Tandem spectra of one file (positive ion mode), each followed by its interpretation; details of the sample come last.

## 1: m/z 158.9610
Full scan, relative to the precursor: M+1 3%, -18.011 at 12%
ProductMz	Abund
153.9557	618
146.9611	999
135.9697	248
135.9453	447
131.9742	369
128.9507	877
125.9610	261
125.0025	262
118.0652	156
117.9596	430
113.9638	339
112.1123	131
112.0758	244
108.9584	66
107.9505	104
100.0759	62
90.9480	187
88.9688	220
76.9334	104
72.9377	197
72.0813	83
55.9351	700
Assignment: Reads as inorganic or metal-containing ion. Estimated probability 0.80. RT = 34 s Energy setting: 30.

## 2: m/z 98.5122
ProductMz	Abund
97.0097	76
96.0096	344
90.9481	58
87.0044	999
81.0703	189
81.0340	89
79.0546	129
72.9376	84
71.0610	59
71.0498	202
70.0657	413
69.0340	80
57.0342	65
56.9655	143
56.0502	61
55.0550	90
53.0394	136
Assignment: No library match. No formula scored well. RT = 36 s Energy setting: 30.

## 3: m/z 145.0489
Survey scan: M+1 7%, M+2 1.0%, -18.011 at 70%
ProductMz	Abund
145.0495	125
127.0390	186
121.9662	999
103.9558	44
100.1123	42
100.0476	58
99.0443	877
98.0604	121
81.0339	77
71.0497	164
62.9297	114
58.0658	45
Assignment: Ion formula C6H9O4+; adduct and structure open. RT = 32 s Energy setting: 30.

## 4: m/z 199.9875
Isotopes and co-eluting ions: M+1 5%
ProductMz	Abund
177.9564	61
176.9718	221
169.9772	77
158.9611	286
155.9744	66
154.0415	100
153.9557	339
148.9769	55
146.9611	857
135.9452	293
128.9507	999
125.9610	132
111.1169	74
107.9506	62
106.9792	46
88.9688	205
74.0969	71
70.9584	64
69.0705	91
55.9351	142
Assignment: Reads as inorganic or metal-containing ion. Estimated probability 0.80. RT = 34 s Energy setting: 30.

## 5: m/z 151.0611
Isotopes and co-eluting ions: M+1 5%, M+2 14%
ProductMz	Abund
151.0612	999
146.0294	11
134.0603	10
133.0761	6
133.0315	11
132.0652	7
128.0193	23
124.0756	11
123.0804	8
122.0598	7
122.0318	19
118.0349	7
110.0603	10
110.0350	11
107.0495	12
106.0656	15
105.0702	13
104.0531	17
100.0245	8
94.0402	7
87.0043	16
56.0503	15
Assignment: Best ion formula, uncertain: C6H7N4O+. This spectrum alone may not be enough to confirm it. RT = 37 s Energy setting: 30.

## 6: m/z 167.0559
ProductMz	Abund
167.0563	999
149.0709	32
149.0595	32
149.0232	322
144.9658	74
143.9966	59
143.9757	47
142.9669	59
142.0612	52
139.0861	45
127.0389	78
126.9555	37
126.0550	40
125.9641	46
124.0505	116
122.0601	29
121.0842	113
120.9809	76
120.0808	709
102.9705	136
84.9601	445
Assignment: Best ion formula, uncertain: C6H7N4O2+. A better scan would help confirm this. The spectrum may be mixed. RT = 37 s Energy setting: 30.

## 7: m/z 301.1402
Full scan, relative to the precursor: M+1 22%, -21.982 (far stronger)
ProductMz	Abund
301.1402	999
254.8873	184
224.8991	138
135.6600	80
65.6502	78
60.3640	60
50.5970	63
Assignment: Best ion formula, uncertain: C16H22NaO4+. A better scan would help confirm this. RT = 35 s Energy setting: 30.

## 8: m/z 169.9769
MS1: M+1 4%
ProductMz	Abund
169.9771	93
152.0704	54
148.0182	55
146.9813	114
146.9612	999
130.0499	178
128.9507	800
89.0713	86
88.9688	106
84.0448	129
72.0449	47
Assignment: Probably not a sample metabolite as such: iron adduct ion, FeC4H6N2O2+. Estimated probability 0.97. RT = 37 s Energy setting: 30.

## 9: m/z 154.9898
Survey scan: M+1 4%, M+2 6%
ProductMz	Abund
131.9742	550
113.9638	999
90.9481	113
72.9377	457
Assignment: Reads as inorganic or metal-containing ion. Estimated probability 0.80. RT = 35 s Energy setting: 30.

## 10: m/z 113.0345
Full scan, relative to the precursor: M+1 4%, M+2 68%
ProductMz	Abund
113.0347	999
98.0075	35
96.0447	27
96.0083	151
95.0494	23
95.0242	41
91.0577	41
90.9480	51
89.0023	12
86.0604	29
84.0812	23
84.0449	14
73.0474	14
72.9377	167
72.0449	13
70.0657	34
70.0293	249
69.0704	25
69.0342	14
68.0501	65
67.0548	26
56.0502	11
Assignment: Ion C4H5N2O2+, likely [M+H]+ of C4H4N2O2; structure open. RT = 37 s Energy setting: 30.

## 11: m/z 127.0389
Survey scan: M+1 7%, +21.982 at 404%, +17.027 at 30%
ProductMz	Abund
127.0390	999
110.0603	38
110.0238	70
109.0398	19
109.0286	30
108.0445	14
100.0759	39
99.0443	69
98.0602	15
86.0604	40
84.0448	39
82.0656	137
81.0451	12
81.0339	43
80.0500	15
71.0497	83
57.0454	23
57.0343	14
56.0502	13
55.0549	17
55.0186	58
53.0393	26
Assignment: Best ion formula, uncertain: C6H7O3+. RT = 32 s Energy setting: 30.

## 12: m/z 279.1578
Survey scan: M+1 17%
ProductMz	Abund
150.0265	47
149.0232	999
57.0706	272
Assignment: Tentatively Dibutyl phthalate, CCCCOC(=O)c1ccccc1C(=O)OCCCC or a related isomer (C16H22O4, [M+H]+). Estimated probability 0.55. RT = 32 s Energy setting: 30.
Structure candidates for C16H22O4 [M+H]+, most likely first: Dibutyl phthalate, CCCCOC(=O)c1ccccc1C(=O)OCCCC, p=0.55; Diisobutyl phthalate, CC(C)COC(=O)c1ccccc1C(=O)OCC(C)C, p=0.11; not listed, p=0.34
Peaks: 57.0706 = C4H9+; 149.0232 = C8H5O3+ loss of C8H18O

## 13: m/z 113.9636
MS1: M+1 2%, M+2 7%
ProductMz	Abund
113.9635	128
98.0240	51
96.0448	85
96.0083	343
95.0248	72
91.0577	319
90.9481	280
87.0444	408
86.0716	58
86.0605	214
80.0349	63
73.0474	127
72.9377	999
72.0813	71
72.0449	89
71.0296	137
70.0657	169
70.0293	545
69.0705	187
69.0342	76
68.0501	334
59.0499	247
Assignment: Probably not a sample metabolite as such: iron adduct ion, FeC2H4NO+. Estimated probability 0.97. RT = 37 s Energy setting: 30.

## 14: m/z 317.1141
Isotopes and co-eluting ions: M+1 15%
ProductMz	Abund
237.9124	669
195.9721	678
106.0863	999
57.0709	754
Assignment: Ion formula C16H22KO4+; adduct and structure open. Another ion of the same compound would help confirm this. RT = 37 s Energy setting: 30.

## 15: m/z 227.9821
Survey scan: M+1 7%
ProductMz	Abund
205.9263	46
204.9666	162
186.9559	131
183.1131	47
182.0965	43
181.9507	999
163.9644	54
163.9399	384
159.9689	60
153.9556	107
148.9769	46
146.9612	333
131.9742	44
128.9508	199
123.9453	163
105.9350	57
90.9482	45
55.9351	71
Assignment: Reads as inorganic or metal-containing ion. Estimated probability 0.80. RT = 37 s Energy setting: 30.

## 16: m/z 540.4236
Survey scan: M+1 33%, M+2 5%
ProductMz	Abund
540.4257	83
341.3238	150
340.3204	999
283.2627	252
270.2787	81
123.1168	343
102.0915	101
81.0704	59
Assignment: Ion C31H58NO6+, likely [M+H]+ of C31H57NO6; structure open. Likely class: Fatty Acyls. Estimated probability 0.80. RT = 32 s Energy setting: 30.
Structure candidates for C31H57NO6 [M+H]+, most likely first: CCCCCCCCCCCCCCCC(=O)OCCN1C(C)(C)CC(OC(=O)CCC(=O)O)CC1(C)C (in silico), p=0.23; not listed, p=0.77
Peaks: 81.0704 = C6H9+; 102.0915 = C5H12NO+; 123.1168 = C9H15+; 270.2787 = C17H36NO+; 283.2627 = C18H35O2+; 340.3204 = C21H42NO2+; 540.4257 = C31H58NO6+ (precursor)

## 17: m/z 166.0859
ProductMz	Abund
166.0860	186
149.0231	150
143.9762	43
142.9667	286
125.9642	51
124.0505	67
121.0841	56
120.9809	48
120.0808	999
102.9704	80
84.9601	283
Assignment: Likely Phenylalanine, NC(Cc1ccccc1)C(=O)O (C9H11NO2, [M+H]+). Estimated probability 0.85. The spectrum may be mixed. RT = 35 s Energy setting: 30.
Structure candidates for C9H11NO2 [M+H]+, most likely first: Phenylalanine, NC(Cc1ccccc1)C(=O)O, p=0.85; not listed, p=0.15
Peaks: 120.0808 = C8H10N+ phenylalanine immonium; 166.0860 = C9H12NO2+ (precursor)

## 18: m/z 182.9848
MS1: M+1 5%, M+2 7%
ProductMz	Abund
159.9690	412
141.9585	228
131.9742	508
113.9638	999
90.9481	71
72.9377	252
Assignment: Reads as inorganic or metal-containing ion. Estimated probability 0.80. RT = 34 s Energy setting: 30.

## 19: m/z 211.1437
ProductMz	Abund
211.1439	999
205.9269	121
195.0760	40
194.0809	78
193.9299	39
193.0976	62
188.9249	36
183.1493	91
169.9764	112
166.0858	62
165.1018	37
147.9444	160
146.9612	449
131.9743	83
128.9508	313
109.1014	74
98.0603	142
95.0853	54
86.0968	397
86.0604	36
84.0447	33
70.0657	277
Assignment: Best ion formula, uncertain: C11H19N2O2+. The spectrum may be mixed. RT = 36 s Energy setting: 30.

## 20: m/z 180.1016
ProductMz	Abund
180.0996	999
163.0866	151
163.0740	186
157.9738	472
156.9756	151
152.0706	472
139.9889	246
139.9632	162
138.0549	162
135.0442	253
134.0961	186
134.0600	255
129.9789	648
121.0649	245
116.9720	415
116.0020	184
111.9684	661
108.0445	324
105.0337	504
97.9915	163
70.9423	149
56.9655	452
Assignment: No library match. No formula scored well. Precursor loses C2H4 to 152.0706, C2H7N to 135.0442, C2H6O to 134.0600. Low-mass fragments fit 152.0706 C8H10NO2+, 138.0549 C7H8NO2+, 134.0961 C9H12N+, 121.0649 C8H9O+, 108.0445 C6H6NO+. The spectrum may be mixed. RT = 36 s Energy setting: 30.

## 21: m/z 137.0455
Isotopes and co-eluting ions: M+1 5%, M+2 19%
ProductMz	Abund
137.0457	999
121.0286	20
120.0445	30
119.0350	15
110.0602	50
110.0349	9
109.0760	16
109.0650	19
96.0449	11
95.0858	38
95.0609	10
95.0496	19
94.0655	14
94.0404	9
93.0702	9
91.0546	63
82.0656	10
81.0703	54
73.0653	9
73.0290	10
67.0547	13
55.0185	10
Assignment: Ion formula C5H5N4O+; adduct and structure open. RT = 33 s Energy setting: 30.

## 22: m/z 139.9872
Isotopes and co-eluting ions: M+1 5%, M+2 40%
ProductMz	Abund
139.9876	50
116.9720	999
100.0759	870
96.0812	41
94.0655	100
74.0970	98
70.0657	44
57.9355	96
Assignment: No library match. No formula scored well. RT = 32 s Energy setting: 30.

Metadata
Organism or sample type: Mus musculus
Acquired on: Thermo Q Exactive Orbitrap
Time: day 21 after surgery
Method: positive mode
Material: kidney
Strain: C57BL/6
Treatment: unilateral ischemia-reperfusion (UIR)
Study: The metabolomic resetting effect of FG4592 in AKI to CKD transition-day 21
